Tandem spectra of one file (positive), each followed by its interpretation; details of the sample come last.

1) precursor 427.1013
133.028|21 C8H5O2+
147.044|6 C9H7O2+
151.039|4 C8H7O3+
161.023|100 C9H5O3+
165.055|13 C9H9O3+
175.039|16 C10H7O3+
179.034|6 C9H7O4+
189.018|17
193.049|93 C10H9O4+
205.049|5 C11H9O4+
207.029|20 C10H7O5+
207.065|44 C11H11O4+
221.044|23 C11H9O5+
235.075|9 C16H11O2+
251.069|3
263.070|13 C17H11O3+
289.049|4
291.065|17 C18H11O4+
309.075|4
317.044|5
319.060|14 C19H11O5+
323.091|3
351.086|20 C20H15O6+ (loss of C2H4O3)
367.081|29 C20H15O7+ (loss of C2H4O2)
369.096|18 C20H17O7+ (loss of C2H2O2)
377.065|4
395.075|12
413.086|8 C21H17O9+ (loss of CH2)
ID: Best ion formula, uncertain: C22H19O9+. A better scan would help confirm this. It comes off at 4.5 min.

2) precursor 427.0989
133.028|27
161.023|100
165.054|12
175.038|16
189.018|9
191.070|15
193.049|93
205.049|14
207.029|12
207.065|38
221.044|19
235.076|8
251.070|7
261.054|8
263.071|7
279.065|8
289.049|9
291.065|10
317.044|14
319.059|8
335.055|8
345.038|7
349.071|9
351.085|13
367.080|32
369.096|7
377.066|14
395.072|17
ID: Unassigned. It comes off at 4.6 min.

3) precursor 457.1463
177.055|3
191.071|3
199.036|43 C10H8NaO3+
203.068|5 C10H12NaO3+
203.144|2
213.053|6 C11H10NaO3+
217.048|2
229.048|3
231.063|100 C11H12NaO4+
249.073|44 C11H14NaO5+
256.083|2
457.141|7
ID: Likely formula C22H26O9 ([M+Na]+, ion C22H26NaO9+). It comes off at 4.6 min.

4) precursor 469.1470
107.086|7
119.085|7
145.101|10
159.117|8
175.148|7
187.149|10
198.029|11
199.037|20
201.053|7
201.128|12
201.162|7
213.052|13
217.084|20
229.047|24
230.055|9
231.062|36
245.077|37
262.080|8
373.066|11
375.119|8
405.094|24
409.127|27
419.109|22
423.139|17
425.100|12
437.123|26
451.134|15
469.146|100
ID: Losses from the precursor: C2H4O2 to 409.127. Low-mass fragments fit 159.117 C12H15+, 119.085 C9H11+, 107.086 C8H11+. It comes off at 4.6 min.

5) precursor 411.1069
145.028|4
161.023|2
173.023|14
175.039|3
177.054|3
187.039|13 C11H7O3+
191.034|17 C10H7O4+
205.049|100 C11H9O4+
206.057|27 C11H10O4+•
207.065|19 C11H11O4+
219.065|13 C12H11O4+
263.070|4 C17H11O3+
273.054|3
291.064|8
319.060|8 C19H11O5+ (loss of C3H8O3)
347.054|4 C20H11O6+ (loss of C2H8O2)
351.086|7 C20H15O6+ (loss of C2H4O2)
379.080|9 C21H15O7+ (loss of CH4O)
397.091|6 C21H17O8+ (loss of CH2)
411.107|5 C22H19O8+ precursor
ID: Best ion formula, uncertain: C22H19O8+. It comes off at 4.6 min.

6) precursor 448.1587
147.044|11 C9H7O2+
165.054|4
175.039|30 C10H7O3+
179.070|2
193.049|29 C10H9O4+
207.065|100 C11H11O4+
363.086|3
ID: Likely formula C22H22O9 ([M+NH4]+, ion C22H26NO9+). It comes off at 4.6 min.
Structure candidates for C22H22O9 [M+NH4]+, most likely first: COc1cc(C=CC(=O)Oc2c(OC)cc(C=CC(=O)O)cc2OC)cc(OC)c1O, p=21% | something else, p=79%

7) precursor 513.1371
201.052|3
216.076|5
217.048|6 C10H10NaO4+
217.083|6
229.047|25 C11H10NaO4+
231.063|15 C11H12NaO4+
243.027|8 C11H8NaO5+
244.034|72 C11H9NaO5+•
245.042|9 C11H10NaO5+
259.059|5 C12H12NaO5+
260.067|15 C12H13NaO5+•
261.073|41 C12H14NaO5+
261.095|3
275.053|16 C12H12NaO6+
275.080|3
276.060|33 C12H13NaO6+•
277.069|5 C12H14NaO6+
420.082|4
421.090|4
425.158|5 C22H26NaO7+ (loss of C2O4)
437.121|18 C22H22NaO8+ (loss of C2H4O3)
449.084|37
451.138|6 C23H24NaO8+ (loss of CH2O3)
469.148|12 C23H26NaO9+ (loss of CO2)
481.110|100 C23H22NaO10+ (loss of CH4O)
481.179|6
495.125|5
513.136|67 C24H26NaO11+ precursor
ID: Likely formula C24H26O11 ([M+Na]+, ion C24H26NaO11+). It comes off at 4.6 min.

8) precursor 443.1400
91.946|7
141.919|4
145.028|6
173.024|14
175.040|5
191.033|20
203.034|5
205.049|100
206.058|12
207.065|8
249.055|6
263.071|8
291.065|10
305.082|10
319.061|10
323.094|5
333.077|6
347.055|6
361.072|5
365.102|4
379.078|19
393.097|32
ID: Reads as metal adduct ion. It comes off at 4.7 min.

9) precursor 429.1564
129.033|6 C9H5O+
135.080|3
147.044|4 C9H7O2+
159.044|11 C10H7O2+
161.060|26 C10H9O2+
165.091|11 C10H13O2+
175.039|18 C10H7O3+
189.055|48 C11H9O3+
190.062|85 C11H10O3+•
191.070|24 C11H11O3+
193.050|4
193.086|21 C11H13O3+
205.049|12 C11H9O4+
207.065|14 C11H11O4+
221.081|100 C12H13O4+
249.091|4
277.086|6 C18H13O3+
287.070|5
305.080|6
309.111|3
315.064|3
319.096|8 C20H15O4+
333.076|4
337.107|11 C20H17O5+ (loss of C3H8O3)
347.091|16 C21H15O5+ (loss of C2H10O3)
365.102|22 C21H17O6+ (loss of C2H8O2)
379.119|8 C22H19O6+ (loss of CH6O2)
397.129|6 C22H21O7+ (loss of CH4O)
ID: Likely formula C23H24O8 ([M+H]+, ion C23H25O8+). It comes off at 4.7 min.
Structure candidates for C23H24O8 [M+H]+, most likely first: COC(=O)C=Cc1ccc(OCOc2ccc(C=CC(=O)OC)cc2OC)c(OC)c1, p=18% | COC(=O)C=Cc1cc(OC)c2c(c1)C(C(=O)OC)C(c1ccc(OC)c(OC)c1)O2, p=7% | something else, p=75%

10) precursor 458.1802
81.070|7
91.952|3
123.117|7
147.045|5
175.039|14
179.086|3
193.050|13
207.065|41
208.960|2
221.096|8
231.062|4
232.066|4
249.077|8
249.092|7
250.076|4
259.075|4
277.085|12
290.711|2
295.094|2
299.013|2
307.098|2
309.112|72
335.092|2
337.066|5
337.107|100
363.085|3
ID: Low-mass fragments fit 123.117 C9H15+, 81.070 C6H9+. It comes off at 4.7 min.

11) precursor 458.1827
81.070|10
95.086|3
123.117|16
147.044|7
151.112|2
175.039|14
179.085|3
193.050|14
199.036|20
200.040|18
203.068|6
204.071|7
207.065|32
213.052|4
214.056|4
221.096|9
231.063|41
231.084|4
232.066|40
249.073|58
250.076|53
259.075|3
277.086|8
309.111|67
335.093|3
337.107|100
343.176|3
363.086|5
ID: Low-mass fragments fit 123.117 C9H15+, 81.070 C6H9+. It comes off at 4.7 min.

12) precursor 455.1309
171.042|6 C9H8NaO2+
199.036|47 C10H8NaO3+
203.068|15 C10H12NaO3+
213.052|9 C11H10NaO3+
231.063|100 C11H12NaO4+
247.057|6 C11H12NaO5+
249.073|90 C11H14NaO5+
308.840|2
ID: Likely formula C22H24O9 ([M+Na]+, ion C22H24NaO9+). It comes off at 4.7 min.

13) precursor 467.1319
95.086|8 C7H11+
145.101|9 C11H13+
194.935|8
198.028|24
199.036|75 C10H8NaO3+
203.143|10 C14H19O+
217.046|27
228.039|34 C11H9NaO4+•
229.046|42
230.052|8
231.026|9 C10H8NaO5+
231.062|100 C11H12NaO4+
243.025|9
244.033|21
247.907|8
259.057|26
260.063|7
261.036|14
261.074|28 C12H14NaO5+
262.922|9
373.103|7
403.076|25
407.105|17
420.079|12
421.086|12
435.105|93 C22H20NaO8+ (loss of CH4O)
439.132|22
449.078|10
ID: Likely formula C23H24O9 ([M+Na]+, ion C23H24NaO9+). A better scan would help confirm this. It comes off at 4.7 min.

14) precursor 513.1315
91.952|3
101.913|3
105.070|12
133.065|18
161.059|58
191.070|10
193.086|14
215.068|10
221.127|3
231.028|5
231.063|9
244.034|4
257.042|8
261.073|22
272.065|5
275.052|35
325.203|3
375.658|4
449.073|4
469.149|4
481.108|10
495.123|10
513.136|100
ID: Losses from the precursor: H2O to 495.123, CH4O to 481.108. Low-mass fragments fit 105.070 C8H9+. It comes off at 4.7 min.

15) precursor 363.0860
90.977|19
152.112|2
158.964|9
191.085|3
219.080|4
226.951|3
247.074|10
275.070|34 C18H11O3+ (loss of C3H4O3)
287.071|3
303.065|100 C19H11O4+ (loss of C2H4O2)
324.132|2
331.059|15
335.091|4 C20H15O5+ (loss of CO)
363.086|49 C21H15O6+ precursor
ID: Best ion formula, uncertain: C21H15O6+. It comes off at 4.8 min.

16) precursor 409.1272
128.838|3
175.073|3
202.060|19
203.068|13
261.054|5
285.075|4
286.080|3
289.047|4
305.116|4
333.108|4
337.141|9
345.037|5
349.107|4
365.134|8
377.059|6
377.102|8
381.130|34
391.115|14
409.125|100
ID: Losses from the precursor: CH4O to 377.102, C2H4O2 to 349.107. It comes off at 4.8 min.

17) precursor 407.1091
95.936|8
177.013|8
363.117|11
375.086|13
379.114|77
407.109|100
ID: Losses from the precursor: CO to 379.114. It comes off at 4.8 min.

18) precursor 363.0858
90.977|3
191.085|3
219.080|4 C16H11O+
247.075|11 C17H11O2+
275.070|30 C18H11O3+ (loss of C3H4O3)
303.065|100 C19H11O4+ (loss of C2H4O2)
331.060|17 C20H11O5+ (loss of CH4O)
363.086|53 C21H15O6+ precursor
ID: Best ion formula, uncertain: C21H15O6+. It comes off at 4.9 min.

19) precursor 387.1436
91.055|4
119.049|3
121.065|3
141.055|5 C7H9O3+
147.044|25 C9H7O2+
149.060|10 C9H9O2+
165.055|6 C9H9O3+
175.039|51 C10H7O3+
179.070|3
193.050|49 C10H9O4+
207.065|100 C11H11O4+
249.092|5 C17H13O2+
251.106|5
277.086|8 C18H13O3+
279.101|4
295.096|3
305.080|3
309.111|5
323.091|2
337.106|3
ID: Likely formula C21H22O7 ([M+H]+, ion C21H23O7+). It comes off at 4.9 min.

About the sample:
Organism or sample type: Stachytarpheta cayennensis
Instrument: Q Exactive
Preparation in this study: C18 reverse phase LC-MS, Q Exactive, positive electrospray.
Material: plant
Latitude and longitude as deposited: 21.64 N, 158.06 W
Extract: methanol-water (4:1)
Method: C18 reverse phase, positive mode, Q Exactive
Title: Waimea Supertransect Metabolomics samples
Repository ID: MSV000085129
